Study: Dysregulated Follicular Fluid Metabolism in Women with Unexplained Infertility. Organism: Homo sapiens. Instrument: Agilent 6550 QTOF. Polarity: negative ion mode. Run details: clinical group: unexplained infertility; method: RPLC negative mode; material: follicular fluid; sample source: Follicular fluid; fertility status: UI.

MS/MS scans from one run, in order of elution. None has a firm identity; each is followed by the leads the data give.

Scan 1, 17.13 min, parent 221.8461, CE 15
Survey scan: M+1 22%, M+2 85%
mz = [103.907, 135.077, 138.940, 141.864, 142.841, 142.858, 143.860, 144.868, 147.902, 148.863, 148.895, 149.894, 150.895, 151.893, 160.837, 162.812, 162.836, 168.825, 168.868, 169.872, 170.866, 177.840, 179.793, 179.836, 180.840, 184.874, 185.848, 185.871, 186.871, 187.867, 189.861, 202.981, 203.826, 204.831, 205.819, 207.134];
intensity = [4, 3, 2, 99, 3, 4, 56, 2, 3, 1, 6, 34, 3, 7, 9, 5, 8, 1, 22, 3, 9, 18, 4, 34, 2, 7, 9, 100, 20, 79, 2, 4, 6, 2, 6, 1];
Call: Likely inorganic or metal-containing ion.

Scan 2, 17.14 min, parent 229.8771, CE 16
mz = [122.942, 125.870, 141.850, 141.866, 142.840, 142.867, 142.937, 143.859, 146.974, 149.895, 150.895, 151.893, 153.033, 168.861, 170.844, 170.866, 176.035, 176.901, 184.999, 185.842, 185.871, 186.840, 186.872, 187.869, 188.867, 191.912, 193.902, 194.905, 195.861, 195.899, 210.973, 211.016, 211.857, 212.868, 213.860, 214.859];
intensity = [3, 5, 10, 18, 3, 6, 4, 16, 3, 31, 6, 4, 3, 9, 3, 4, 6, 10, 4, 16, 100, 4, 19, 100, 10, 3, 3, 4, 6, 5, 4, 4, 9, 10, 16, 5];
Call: Likely inorganic or metal-containing ion.

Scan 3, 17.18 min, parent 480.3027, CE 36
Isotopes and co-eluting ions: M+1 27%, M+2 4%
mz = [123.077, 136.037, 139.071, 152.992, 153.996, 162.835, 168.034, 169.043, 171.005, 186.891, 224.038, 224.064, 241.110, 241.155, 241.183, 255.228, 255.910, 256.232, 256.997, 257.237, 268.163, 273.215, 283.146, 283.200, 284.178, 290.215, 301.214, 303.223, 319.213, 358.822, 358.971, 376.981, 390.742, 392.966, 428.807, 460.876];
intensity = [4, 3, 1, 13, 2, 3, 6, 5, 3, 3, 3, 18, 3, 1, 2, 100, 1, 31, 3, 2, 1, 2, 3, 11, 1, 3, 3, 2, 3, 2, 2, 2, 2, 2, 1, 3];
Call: Best ion formula, uncertain: C23H47NO7P-. Much of the strong signal is not assigned to this ion.

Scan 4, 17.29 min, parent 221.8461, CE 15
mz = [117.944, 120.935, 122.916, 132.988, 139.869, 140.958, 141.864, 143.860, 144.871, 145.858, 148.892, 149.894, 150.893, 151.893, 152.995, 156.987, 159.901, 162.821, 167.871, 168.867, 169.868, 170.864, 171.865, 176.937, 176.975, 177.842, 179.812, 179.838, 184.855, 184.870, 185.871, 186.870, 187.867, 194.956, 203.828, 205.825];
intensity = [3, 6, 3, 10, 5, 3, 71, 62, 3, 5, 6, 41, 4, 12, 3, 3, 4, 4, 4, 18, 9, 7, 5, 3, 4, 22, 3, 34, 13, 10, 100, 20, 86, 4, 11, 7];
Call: Likely inorganic or metal-containing ion.

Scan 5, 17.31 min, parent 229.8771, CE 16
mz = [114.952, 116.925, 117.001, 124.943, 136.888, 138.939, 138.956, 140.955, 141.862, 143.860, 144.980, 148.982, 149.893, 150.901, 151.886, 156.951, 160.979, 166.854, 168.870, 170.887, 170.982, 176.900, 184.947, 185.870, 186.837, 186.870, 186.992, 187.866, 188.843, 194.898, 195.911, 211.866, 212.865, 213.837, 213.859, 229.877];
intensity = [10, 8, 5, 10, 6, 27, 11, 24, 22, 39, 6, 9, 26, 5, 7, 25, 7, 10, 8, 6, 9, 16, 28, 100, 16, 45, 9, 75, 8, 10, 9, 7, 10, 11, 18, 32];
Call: Likely inorganic or metal-containing ion. This scan alone may not settle the call.

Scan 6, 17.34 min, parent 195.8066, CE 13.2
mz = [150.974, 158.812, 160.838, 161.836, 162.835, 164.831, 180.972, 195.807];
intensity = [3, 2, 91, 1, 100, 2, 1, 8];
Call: Likely inorganic or metal-containing ion.

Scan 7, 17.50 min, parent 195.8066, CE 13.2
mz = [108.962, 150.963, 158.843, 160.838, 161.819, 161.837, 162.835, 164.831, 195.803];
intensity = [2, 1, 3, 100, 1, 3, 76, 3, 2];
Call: Likely inorganic or metal-containing ion.

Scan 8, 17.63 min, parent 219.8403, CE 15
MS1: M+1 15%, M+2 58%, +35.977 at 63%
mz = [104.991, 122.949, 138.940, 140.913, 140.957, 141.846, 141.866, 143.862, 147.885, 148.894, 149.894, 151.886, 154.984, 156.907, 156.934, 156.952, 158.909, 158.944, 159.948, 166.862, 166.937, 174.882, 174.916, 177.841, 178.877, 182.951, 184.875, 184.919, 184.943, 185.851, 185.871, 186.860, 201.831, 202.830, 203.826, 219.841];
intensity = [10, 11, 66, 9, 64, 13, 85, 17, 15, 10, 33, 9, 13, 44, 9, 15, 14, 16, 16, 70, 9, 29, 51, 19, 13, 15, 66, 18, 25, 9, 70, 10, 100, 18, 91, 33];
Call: Likely inorganic or metal-containing ion. This scan alone may not settle the call.

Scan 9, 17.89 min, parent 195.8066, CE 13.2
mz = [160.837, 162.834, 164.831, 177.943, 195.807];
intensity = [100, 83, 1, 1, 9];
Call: Likely inorganic or metal-containing ion.

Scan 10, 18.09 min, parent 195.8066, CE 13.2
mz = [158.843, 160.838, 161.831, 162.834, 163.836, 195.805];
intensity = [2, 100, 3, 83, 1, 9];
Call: Likely inorganic or metal-containing ion.

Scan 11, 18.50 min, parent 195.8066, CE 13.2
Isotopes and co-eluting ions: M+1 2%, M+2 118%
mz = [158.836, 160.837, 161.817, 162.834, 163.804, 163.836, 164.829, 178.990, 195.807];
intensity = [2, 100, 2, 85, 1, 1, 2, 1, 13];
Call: Likely inorganic or metal-containing ion.

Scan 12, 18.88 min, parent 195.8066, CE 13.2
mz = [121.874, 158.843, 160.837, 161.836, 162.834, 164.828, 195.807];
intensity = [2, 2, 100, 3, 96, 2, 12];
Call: Likely inorganic or metal-containing ion.

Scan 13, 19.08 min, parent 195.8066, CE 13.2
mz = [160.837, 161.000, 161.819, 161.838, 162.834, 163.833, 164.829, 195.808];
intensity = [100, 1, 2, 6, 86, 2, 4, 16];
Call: Likely inorganic or metal-containing ion.

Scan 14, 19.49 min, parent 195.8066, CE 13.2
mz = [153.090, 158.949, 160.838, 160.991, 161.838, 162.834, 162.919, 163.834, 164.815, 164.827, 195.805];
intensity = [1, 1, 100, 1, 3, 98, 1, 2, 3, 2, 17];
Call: Likely inorganic or metal-containing ion.

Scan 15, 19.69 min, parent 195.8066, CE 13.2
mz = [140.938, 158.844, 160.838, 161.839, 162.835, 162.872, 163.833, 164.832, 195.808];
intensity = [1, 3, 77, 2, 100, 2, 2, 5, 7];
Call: Likely inorganic or metal-containing ion.

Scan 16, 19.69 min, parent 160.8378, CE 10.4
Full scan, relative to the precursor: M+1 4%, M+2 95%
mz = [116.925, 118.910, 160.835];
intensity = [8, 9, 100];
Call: Likely inorganic or metal-containing ion.
